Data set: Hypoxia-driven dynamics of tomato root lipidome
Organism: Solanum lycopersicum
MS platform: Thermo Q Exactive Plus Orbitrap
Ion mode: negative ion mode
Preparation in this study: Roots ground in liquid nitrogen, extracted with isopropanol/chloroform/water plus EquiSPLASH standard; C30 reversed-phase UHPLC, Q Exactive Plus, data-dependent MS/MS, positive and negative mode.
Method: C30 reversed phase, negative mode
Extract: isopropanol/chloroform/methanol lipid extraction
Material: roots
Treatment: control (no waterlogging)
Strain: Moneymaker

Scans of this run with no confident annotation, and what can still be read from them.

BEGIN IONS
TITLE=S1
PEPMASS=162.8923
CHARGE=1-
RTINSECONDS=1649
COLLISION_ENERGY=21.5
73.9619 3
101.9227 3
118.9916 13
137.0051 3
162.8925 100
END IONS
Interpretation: Likely inorganic or metal-containing ion. A better scan would help confirm this.

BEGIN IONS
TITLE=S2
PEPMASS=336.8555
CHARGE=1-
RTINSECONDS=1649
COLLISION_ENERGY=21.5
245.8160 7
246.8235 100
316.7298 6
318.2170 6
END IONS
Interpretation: Likely inorganic or metal-containing ion. A better scan would help confirm this.

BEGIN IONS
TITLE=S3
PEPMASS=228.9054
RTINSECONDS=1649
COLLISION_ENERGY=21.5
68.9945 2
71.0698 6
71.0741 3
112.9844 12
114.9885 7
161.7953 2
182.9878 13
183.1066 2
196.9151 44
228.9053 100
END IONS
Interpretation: Likely inorganic or metal-containing ion.

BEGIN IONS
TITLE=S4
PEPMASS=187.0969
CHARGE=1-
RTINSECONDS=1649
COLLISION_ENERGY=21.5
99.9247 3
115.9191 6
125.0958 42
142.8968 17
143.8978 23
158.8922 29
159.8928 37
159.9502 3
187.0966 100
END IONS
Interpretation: Likely inorganic or metal-containing ion. A better scan would help confirm this.

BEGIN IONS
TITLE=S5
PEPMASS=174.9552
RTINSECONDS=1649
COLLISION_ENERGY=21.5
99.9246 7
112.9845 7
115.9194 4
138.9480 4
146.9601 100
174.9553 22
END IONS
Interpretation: Losses from the precursor: CO to 146.9601. Best ion formula, uncertain: C4ClN2O4-.
Candidates for C4HClN2O4 [M-H]-, with the chance of each: 1-chloro-1,3-diazinane-2,4,5,6-tetrone, O=C1NC(=O)N(Cl)C(=O)C1=O, p=0.13; O=C1NC(=O)C(=O)N(Cl)C1=O (in silico), p=0.09; other, p=0.78

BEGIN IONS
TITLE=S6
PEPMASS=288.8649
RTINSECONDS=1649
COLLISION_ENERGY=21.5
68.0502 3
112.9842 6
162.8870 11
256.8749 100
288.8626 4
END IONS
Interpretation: Likely inorganic or metal-containing ion. A better scan would help confirm this.

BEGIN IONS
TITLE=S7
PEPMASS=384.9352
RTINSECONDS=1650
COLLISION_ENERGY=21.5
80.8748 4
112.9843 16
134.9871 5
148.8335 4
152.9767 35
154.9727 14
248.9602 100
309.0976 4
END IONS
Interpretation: Likely inorganic or metal-containing ion.

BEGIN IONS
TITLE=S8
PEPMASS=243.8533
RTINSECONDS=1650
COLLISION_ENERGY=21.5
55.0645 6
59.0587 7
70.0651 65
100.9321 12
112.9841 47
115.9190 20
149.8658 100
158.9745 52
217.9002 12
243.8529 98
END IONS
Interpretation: Likely inorganic or metal-containing ion.

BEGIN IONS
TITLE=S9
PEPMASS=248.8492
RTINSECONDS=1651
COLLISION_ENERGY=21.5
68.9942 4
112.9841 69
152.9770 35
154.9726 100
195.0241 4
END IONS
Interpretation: Likely inorganic or metal-containing ion. The spectrum may be mixed.

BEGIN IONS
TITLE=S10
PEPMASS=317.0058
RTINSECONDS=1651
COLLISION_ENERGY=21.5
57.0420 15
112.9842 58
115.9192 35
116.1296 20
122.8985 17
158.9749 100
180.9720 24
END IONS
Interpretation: Likely inorganic or metal-containing ion.

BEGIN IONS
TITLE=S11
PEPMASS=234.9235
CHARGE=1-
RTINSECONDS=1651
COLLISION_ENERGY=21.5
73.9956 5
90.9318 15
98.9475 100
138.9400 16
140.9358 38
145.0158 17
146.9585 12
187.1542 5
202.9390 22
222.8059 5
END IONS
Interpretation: Likely inorganic or metal-containing ion.

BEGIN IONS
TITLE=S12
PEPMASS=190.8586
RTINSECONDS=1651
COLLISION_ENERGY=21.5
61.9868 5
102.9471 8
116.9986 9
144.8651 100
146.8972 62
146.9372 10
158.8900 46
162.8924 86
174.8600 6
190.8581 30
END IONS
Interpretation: Likely inorganic or metal-containing ion. The spectrum may be mixed.

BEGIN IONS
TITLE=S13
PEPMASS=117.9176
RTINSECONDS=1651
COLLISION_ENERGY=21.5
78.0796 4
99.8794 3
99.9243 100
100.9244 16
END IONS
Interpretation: Likely inorganic or metal-containing ion. The spectrum may be mixed.

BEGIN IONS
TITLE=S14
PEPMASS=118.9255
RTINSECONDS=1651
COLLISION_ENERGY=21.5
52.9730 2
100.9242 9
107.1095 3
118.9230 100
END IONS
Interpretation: Likely inorganic or metal-containing ion. A better scan would help confirm this. The spectrum may be mixed.

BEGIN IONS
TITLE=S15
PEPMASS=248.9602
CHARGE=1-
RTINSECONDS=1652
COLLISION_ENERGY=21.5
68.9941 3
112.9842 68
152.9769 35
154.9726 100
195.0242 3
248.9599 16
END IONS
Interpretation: Likely inorganic or metal-containing ion.
